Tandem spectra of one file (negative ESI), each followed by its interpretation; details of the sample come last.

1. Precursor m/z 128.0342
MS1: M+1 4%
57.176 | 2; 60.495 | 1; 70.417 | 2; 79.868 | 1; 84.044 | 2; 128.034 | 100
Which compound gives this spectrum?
Composition C5H6NO3-; not identified further. This scan alone may not settle the call. Observed at 440 s. Collision energy 30.

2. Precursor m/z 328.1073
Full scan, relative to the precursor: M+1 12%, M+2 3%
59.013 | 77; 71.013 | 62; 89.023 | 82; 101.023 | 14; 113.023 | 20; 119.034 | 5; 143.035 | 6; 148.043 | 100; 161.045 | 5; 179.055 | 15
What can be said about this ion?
Precursor loses C6H12O6 to 148.043. Formula candidates: C11H22NO8S- (score 0.60, explains 100%); C11H24NO6P2- (score 0.19, explains 100%). Assuming C11H22NO8S-: peaks explained: 179.055 C6H11O6-, 161.045 C6H9O5-, 148.043 C5H10NO2S-, 143.035 C6H7O4-, 119.034 C4H7O4-, 113.023 C5H5O3-, 101.023 C4H5O3-, 89.023 C3H5O3-, 71.013 C3H3O2-, 59.013 C2H3O2-. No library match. Observed at 437 s. Collision energy 30.

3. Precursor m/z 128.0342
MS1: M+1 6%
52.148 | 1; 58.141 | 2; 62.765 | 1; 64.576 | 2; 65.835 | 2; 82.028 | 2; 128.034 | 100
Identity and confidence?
Composition C5H6NO3-; not identified further. This scan alone may not settle the call. Observed at 429 s. Collision energy 30.

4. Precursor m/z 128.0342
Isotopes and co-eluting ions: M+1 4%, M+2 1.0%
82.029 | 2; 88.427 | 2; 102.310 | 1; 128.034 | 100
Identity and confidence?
Composition C5H6NO3-; not identified further. This scan alone may not settle the call. Observed at 443 s. Collision energy 30.

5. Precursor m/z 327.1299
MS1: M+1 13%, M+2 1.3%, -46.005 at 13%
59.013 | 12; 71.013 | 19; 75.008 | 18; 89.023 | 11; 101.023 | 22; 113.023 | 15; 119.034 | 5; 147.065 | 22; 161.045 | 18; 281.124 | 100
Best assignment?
Composition C12H23O10-; not identified further. Estimated probability 1.00. Observed at 435 s. Collision energy 30.
Annotated peaks: 161.045: C6H9O5-; 147.065: C6H11O4-; 119.034: C4H7O4-; 113.023: C5H5O3-; 101.023: C4H5O3-; 89.023: C3H5O3-; 75.008: C2H3O3-; 71.013: C3H3O2-; 59.013: C2H3O2-

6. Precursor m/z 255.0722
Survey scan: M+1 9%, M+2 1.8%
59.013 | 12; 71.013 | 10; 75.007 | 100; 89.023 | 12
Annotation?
Tentative composition C8H15O9-. Estimated probability 0.81. Observed at 436 s. Collision energy 30.
Chance of each structure for C8H16O9 [M-H]-: O=C(CO)OC(O)C(O)C(O)C(O)C(O)CO 19%; 2,3,4,5,6,7,8-heptahydroxyoctanoic acid, O=C(O)C(O)C(O)C(O)C(O)C(O)C(O)CO 8%; 2-[(2R,3S,4R,5R)-1,2,3,4,5,6-hexahydroxyhexoxy]acetic acid, O=C(O)COC(O)C(O)C(O)C(O)C(O)CO 7%; something else 66%
Annotated peaks: 89.023: C3H5O3-; 75.007: C2H3O3-; 71.013: C3H3O2-; 59.013: C2H3O2-

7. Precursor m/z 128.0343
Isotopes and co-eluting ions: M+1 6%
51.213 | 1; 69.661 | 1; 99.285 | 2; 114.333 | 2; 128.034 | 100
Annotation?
Tentative composition C5H6NO3-. This scan alone may not settle the call. Observed at 433 s. Collision energy 30.

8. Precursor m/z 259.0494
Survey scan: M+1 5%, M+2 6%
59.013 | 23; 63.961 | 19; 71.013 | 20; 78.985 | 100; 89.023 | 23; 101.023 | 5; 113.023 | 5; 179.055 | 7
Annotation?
[M-H]- of C7H16O8S; best candidate, uncertain: 1-methylsulfonylhexane-1,2,3,4,5,6-hexol, CS(=O)(=O)C(O)C(O)C(O)C(O)C(O)CO. Estimated probability 0.68. Observed at 436 s. Collision energy 30.
Chance of each structure for C7H16O8S [M-H]-: 1-methylsulfonylhexane-1,2,3,4,5,6-hexol, CS(=O)(=O)C(O)C(O)C(O)C(O)C(O)CO 68%; something else 32%
Annotated peaks: 179.055: C6H11O6-; 113.023: C5H5O3-; 101.023: C4H5O3-; 89.023: C3H5O3-; 78.985: CH3O2S-; 71.013: C3H3O2-; 59.013: C2H3O2-

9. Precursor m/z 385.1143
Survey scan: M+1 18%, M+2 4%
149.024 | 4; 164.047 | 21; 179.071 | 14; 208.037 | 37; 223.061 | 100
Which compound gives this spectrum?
Tentatively Sinapic acid O-glucoside, COc1cc(C=CC(=O)O)cc(OC)c1OC1OC(CO)C(O)C(O)C1O or a related isomer (C17H22O10, [M-H]-). Estimated probability 0.53. Observed at 441 s. Collision energy 30.
Chance of each structure for C17H22O10 [M-H]-: Sinapic acid O-glucoside, COc1cc(C=CC(=O)O)cc(OC)c1OC1OC(CO)C(O)C(O)C1O 31%; Sinapoylhexoside, COc1cc(C=CC(=O)OC2OC(CO)C(O)C(O)C2O)cc(OC)c1O 16%; something else 53%
Annotated peaks: 223.061: C11H11O5-; 179.071: C10H11O3-; 149.024: C8H5O3-

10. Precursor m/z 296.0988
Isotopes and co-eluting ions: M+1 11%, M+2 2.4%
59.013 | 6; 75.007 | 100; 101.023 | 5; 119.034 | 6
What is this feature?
Likely formula C10H19NO9 ([M-H]-, ion C10H18NO9-). Estimated probability 0.86. Observed at 432 s. Collision energy 30.
Annotated peaks: 119.034: C4H7O4-; 101.023: C4H5O3-; 75.007: C2H3O3-; 59.013: C2H3O2-

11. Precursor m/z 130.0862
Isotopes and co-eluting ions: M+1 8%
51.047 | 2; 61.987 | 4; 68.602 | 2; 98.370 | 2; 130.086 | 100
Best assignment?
Composition C6H12NO2-; not identified further. This scan alone may not settle the call. Observed at 427 s. Collision energy 30.

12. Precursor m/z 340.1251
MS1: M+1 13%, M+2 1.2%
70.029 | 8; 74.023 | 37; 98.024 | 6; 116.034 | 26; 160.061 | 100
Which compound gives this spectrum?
Tentative composition C12H22NO10-. This ion alone may not settle the call. Estimated probability 0.83. Observed at 439 s. Collision energy 30.
Annotated peaks: 160.061: C6H10NO4-; 116.034: C4H6NO3-; 98.024: C4H4NO2-; 74.023: C2H4NO2-; 70.029: C3H4NO-

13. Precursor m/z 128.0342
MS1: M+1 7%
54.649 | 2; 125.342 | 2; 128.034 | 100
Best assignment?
Tentative composition C5H6NO3-. This scan alone may not settle the call. Observed at 436 s. Collision energy 30.

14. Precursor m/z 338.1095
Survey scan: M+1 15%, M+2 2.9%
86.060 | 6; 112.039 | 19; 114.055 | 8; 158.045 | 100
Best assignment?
Precursor loses C6H12O6 to 158.045. Formula candidates: C12H20NO10- (score 0.86, explains 94%). If right, neutral C12H21NO10, [M-H]-. Assuming C12H20NO10-: fragment formulas: 158.045 C6H8NO4-, 114.055 C5H8NO2-, 112.039 C5H6NO2-, 86.060 C4H8NO-. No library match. Observed at 439 s. Collision energy 30.

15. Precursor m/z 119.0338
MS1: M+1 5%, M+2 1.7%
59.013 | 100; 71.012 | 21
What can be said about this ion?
Composition C4H7O4-; not identified further. Estimated probability 0.92. Observed at 427 s. Collision energy 30.
Annotated peaks: 71.012: C3H3O2-; 59.013: C2H3O2-

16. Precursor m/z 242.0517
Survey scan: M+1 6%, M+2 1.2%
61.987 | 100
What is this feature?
Tentative composition C6H12NO9-. Estimated probability 0.57. Observed at 433 s. Collision energy 30.

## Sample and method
Sample origin: Arabidopsis thaliana
Acquired on: Thermo Q Exactive HF hybrid Orbitrap
Preparation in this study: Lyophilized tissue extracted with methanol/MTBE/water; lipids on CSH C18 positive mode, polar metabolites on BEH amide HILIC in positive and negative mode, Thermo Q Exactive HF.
Material: plant tissue
Method: HILIC amide, negative mode
Title: Arabidopsis Nit1 knockout metabolomics
Accession: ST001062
